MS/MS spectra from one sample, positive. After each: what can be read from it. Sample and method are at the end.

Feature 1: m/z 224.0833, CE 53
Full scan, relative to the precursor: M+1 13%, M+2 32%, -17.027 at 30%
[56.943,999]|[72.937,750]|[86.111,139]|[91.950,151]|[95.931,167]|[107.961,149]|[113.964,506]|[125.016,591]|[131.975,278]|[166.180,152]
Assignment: Ion formula probably C12H15ClNO+. A better scan would help confirm this. Some main peaks are unassigned, so the spectrum may be mixed. Retention time: 1921 s.

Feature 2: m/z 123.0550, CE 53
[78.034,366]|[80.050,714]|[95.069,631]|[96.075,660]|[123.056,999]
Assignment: Ion C6H7N2O+, likely [M+H]+ of C6H6N2O; structure open. The spectrum may be mixed. Retention time: 1928 s.

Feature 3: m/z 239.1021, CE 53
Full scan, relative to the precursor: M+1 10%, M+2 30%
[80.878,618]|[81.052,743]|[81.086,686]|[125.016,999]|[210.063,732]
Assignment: The ion is C13H17ClNO+. What was isolated is the M+1 isotope of that ion. Retention time: 1922 s.

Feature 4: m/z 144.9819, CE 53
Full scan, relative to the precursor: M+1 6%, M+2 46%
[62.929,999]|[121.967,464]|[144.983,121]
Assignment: Reads as inorganic or metal-containing ion. Estimated probability 0.80. Retention time: 1924 s.

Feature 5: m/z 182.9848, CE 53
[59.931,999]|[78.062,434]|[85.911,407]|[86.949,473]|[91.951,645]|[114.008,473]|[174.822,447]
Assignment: Reads as inorganic or metal-containing ion. Estimated probability 0.65. Retention time: 1929 s.

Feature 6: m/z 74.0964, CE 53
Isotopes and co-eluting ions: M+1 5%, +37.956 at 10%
[57.071,50] (C4H9+ loss of NH3)|[58.066,70] (C3H8N+ loss of CH4)|[59.074,71]|[59.558,33]|[61.083,39]|[65.091,41]|[74.097,999] (C4H12N+ (precursor))
Assignment: Ion C4H12N+, likely [M+H]+ of C4H11N; structure open. Likely class: Organonitrogen compounds. Estimated probability 0.77. Retention time: 1928 s.
Structure candidates for C4H11N [M+H]+, most likely first: N-Butylamine, CCCCN 30%; Sec-Butylamine, CCC(C)N 17%; Isobutylamine, CC(C)CN 13%; none of these 40%

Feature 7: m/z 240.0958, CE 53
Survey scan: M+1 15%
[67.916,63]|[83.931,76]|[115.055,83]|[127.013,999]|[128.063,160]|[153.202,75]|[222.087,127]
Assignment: The ion is C13H17ClNO+. What was isolated is the M+2 isotope of that ion. Retention time: 1931 s.

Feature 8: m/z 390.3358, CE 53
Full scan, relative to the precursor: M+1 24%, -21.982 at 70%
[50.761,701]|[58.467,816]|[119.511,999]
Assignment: Ion formula probably C25H44NO2+. A better scan would help confirm this. Some main peaks are unassigned, so the spectrum may be mixed. Retention time: 1925 s.

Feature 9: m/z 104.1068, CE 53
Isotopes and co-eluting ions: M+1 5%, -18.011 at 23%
[58.066,170] (C3H8N+ loss of C2H6O)|[59.073,19]|[60.081,359] (C3H10N+ loss of C2H4O)|[104.107,999] (C5H14NO+ (precursor))
Assignment: [M]+ of C5H14NO; best candidate, uncertain: Choline, C[N+](C)(C)CCO. Likely class: Organonitrogen compounds. Estimated probability 0.67. Retention time: 1921 s.
Structure candidates for C5H14NO [M]+, most likely first: Choline, C[N+](C)(C)CCO 67%; none of these 33%

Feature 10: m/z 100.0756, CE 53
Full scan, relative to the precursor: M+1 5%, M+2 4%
[55.517,111]|[60.045,999] (C2H6NO+ loss of C3H4)|[71.271,100]|[95.782,120]
Assignment: The ion is C5H10NO+. A better scan would help confirm this. Estimated probability 0.97. Retention time: 1925 s.

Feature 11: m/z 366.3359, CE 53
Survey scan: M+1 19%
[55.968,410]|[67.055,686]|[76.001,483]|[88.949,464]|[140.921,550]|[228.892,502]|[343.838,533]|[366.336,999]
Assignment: Ion formula probably C23H44NO2+. Some main peaks are unassigned, so the spectrum may be mixed. Retention time: 1924 s.

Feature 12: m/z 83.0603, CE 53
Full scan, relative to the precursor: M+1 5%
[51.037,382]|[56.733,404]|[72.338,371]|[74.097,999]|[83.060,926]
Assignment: Ion formula probably C4H7N2+. A better scan would help confirm this. Some main peaks are unassigned, so the spectrum may be mixed. Retention time: 1928 s.

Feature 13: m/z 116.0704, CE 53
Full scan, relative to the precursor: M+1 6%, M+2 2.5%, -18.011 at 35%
[70.065,999] (C4H8N+ loss of CH2O2)|[71.013,469] (C3H3O2+ loss of C2H7N)|[88.040,374] (C3H6NO2+ loss of C2H4)|[93.942,49]|[116.071,122] (C5H10NO2+ (precursor))
Assignment: [M+H]+ of C5H9NO2; best candidate, uncertain: Proline, O=C(O)C1CCCN1. Likely class: Carboxylic acids and derivatives. Estimated probability 0.59. Retention time: 1921 s.
Structure candidates for C5H9NO2 [M+H]+, most likely first: Proline, O=C(O)C1CCCN1 59%; none of these 41%

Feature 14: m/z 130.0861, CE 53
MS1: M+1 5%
[57.070,610] (C4H9+ loss of C2H3NO2)|[62.061,460] (C2H8NO+ loss of C4H4O)|[71.013,834] (C3H3O2+ loss of C3H9N)|[81.985,459]|[84.081,999] (C5H10N+ loss of CH2O2)|[85.040,621]|[88.039,903] (C3H6NO2+ loss of C3H6)
Assignment: Ion C6H12NO2+, likely [M+H]+ of C6H11NO2; structure open. Estimated probability 0.71. Retention time: 1928 s.
Structure candidates for C6H11NO2 [M+H]+, most likely first: Pipecolic acid, O=C(O)C1CCCCN1 10%; 2-imino-4-methylpentanoic acid, CC(C)CC(=N)C(=O)O 3%; none of these 87%

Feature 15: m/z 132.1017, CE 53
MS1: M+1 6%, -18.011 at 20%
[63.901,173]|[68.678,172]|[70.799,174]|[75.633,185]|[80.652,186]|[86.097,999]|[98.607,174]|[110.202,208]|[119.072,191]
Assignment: Ion C6H14NO2+, likely [M+H]+ of C6H13NO2; structure open. Some main peaks are unassigned, so the spectrum may be mixed. Retention time: 1924 s.

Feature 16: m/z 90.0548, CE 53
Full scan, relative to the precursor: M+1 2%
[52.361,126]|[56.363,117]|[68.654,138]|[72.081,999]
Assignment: The ion is C3H8NO2+. A better scan would help confirm this. Some main peaks are unassigned, so the spectrum may be mixed. Retention time: 1928 s.

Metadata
Sample origin: Rattus norvegicus
MS platform: Thermo Q Exactive Orbitrap
Dose: 15 mg/kg/day
Time: 3 weeks treatment
Material: serum
Health: control (group housed)
Treatment: fluoxetine
Sample: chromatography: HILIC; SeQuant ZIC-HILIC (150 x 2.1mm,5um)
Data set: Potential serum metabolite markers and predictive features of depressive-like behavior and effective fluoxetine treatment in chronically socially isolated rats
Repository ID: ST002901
